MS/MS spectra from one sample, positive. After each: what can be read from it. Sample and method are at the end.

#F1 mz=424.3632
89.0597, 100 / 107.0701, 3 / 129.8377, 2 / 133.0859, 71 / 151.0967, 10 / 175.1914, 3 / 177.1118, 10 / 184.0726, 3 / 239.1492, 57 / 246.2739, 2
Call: Likely Laureth-5, CCCCCCCCCCCCOCCOCCOCCOCCOCCO or a close isomer (C22H46O6, [M+NH4]+). Class: Organooxygen compounds. Retention 7.0 min.
Peak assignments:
  m/z 151.0967 C6H15O4+
  m/z 239.1492 C10H23O6+
Possible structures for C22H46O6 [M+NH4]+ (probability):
  Laureth-5, CCCCCCCCCCCCOCCOCCOCCOCCOCCO, p=48%
  CCCCCCCCCCC(C)OCCOCCOCCOCCOCCO, p=17%
  CCCCCCCCCC(CC)OCCOCCOCCOCCOCCO, p=9%
  CCCCCCCC(CCCC)OCCOCCOCCOCCOCCO, p=4%
  none of these, p=22%

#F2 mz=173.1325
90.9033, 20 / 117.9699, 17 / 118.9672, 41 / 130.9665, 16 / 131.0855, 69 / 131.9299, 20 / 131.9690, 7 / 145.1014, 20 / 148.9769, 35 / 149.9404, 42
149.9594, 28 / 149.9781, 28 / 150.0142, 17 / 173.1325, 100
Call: Composition C13H17+; not identified further. This scan alone may not settle the call. Some main peaks are unassigned, so the spectrum may be mixed. Retention 7.0 min.

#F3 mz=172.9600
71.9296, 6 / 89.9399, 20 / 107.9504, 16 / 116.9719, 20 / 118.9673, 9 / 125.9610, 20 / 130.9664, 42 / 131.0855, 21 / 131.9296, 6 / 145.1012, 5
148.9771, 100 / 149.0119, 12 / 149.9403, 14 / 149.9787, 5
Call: Reads as inorganic or metal-containing ion. Retention 7.0 min.

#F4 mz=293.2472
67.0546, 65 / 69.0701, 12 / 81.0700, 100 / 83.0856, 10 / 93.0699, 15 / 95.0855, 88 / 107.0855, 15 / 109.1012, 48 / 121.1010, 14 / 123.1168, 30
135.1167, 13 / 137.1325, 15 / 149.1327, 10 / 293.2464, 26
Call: A weak lead: FA 18:3 methyl ester, C19H32O2, [M+H]+. Retention 7.0 min.
Peak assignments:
  m/z 67.0546 C5H7+
  m/z 69.0701 C5H9+
  m/z 81.0700 C6H9+
  m/z 83.0856 C6H11+
  m/z 93.0699 C7H9+
  m/z 95.0855 C7H11+
  m/z 107.0855 C8H11+
  m/z 109.1012 C8H13+
  m/z 121.1010 C9H13+
  m/z 123.1168 C9H15+
  m/z 135.1167 C10H15+
  m/z 137.1325 C10H17+
  m/z 149.1327 C11H17+
  m/z 293.2464 precursor

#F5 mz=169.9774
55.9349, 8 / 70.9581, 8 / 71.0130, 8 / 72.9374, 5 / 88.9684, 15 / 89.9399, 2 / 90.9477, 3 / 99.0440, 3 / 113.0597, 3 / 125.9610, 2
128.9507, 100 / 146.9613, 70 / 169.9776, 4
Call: Reads as inorganic or metal-containing ion. Retention 7.0 min.

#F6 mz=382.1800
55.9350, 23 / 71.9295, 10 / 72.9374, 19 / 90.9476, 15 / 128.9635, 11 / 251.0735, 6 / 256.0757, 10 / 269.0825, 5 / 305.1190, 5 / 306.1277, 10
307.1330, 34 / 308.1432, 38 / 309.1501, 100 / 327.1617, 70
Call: Reads as iron adduct ion (FeC16H37NO3Cl+). Retention 7.1 min.

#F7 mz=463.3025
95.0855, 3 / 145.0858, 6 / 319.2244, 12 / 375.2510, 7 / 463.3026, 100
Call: Ion formula probably C25H44NaO6+. Retention 7.1 min.
Peak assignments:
  m/z 95.0855 C7H11+
  m/z 145.0858 C7H13O3+
  m/z 319.2244 C18H32NaO3+
  m/z 375.2510 C21H36NaO4+ (C4H8O2 lost)
  m/z 463.3026 precursor

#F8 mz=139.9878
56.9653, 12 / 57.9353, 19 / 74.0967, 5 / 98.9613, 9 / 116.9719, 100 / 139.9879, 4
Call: Reads as inorganic or metal-containing ion. This scan alone may not settle the call. Retention 7.1 min.

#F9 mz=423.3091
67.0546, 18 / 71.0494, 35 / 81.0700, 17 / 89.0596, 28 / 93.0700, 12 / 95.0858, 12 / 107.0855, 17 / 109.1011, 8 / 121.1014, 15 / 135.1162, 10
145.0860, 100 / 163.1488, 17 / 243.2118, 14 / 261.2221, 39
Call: Ion formula probably C25H43O5+. Retention 7.1 min.
Peak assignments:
  m/z 67.0546 C5H7+
  m/z 71.0494 C4H7O+
  m/z 81.0700 C6H9+
  m/z 93.0700 C7H9+
  m/z 95.0858 C7H11+
  m/z 107.0855 C8H11+
  m/z 109.1011 C8H13+
  m/z 121.1014 C9H13+
  m/z 135.1162 C10H15+
  m/z 145.0860 C7H13O3+
  m/z 163.1488 C12H19+
  m/z 261.2221 C18H29O+

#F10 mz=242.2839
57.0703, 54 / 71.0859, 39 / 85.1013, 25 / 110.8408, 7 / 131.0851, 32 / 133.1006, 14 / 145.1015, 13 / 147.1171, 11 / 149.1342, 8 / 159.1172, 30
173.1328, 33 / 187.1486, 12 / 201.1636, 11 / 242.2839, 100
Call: Composition C16H36N+; not identified further. This scan alone may not settle the call. Retention 7.1 min.

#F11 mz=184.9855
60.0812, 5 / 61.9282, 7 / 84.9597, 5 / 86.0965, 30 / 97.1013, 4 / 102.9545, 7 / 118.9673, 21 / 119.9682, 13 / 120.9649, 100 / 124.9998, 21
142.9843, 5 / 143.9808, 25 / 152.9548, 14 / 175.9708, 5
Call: Reads as inorganic or metal-containing ion. Retention 7.1 min.

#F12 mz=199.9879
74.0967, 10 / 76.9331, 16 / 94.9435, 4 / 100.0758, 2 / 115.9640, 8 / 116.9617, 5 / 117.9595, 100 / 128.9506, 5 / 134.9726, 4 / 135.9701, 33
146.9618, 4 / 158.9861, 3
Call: Reads as inorganic or metal-containing ion. Retention 7.1 min.

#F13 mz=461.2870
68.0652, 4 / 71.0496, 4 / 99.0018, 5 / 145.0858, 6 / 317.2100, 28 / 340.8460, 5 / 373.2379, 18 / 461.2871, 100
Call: Ion formula probably C25H42NaO6+. Retention 7.2 min.
Peak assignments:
  m/z 71.0496 C4H7O+
  m/z 145.0858 C7H13O3+
  m/z 317.2100 C20H29O3+
  m/z 373.2379 C23H33O4+ (C2H9NaO2 lost)
  m/z 461.2871 precursor

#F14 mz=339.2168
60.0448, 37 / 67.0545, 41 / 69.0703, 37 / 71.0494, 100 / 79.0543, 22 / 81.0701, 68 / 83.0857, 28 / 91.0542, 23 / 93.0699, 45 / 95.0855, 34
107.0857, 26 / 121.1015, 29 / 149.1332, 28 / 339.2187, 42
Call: Ion formula probably C19H31O5+. Retention 7.2 min.
Peak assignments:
  m/z 67.0545 C5H7+
  m/z 69.0703 C5H9+
  m/z 71.0494 C4H7O+
  m/z 79.0543 C6H7+
  m/z 81.0701 C6H9+
  m/z 83.0857 C6H11+
  m/z 91.0542 C7H7+
  m/z 93.0699 C7H9+
  m/z 95.0855 C7H11+
  m/z 107.0857 C8H11+
  m/z 121.1015 C9H13+
  m/z 149.1332 C11H17+
  m/z 339.2187 precursor

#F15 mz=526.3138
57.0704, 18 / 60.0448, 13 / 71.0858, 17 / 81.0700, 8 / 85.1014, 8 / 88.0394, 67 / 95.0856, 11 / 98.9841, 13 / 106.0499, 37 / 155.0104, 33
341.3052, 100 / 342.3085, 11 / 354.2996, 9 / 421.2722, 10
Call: A weak lead: LPS 18:0, C24H48NO9P, [M+H]+. Retention 7.2 min.
Peak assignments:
  m/z 57.0704 C4H9+
  m/z 60.0448 C2H6NO+
  m/z 71.0858 C5H11+
  m/z 81.0700 C6H9+
  m/z 85.1014 C6H13+
  m/z 88.0394 C3H6NO2+
  m/z 95.0856 C7H11+
  m/z 98.9841 H4O4P+
  m/z 106.0499 C3H8NO3+
  m/z 155.0104 C3H8O5P+
  m/z 341.3052 C21H41O3+
  m/z 354.2996 C21H40NO3+
  m/z 421.2722 C21H42O6P+

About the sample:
Species: Mus musculus
Instrument: Q Exactive
Method: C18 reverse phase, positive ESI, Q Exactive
Material: ovary
Extract: methanol-water (1:1)
Sex: female
Title: ABX 3D Mouse Plates 17-21
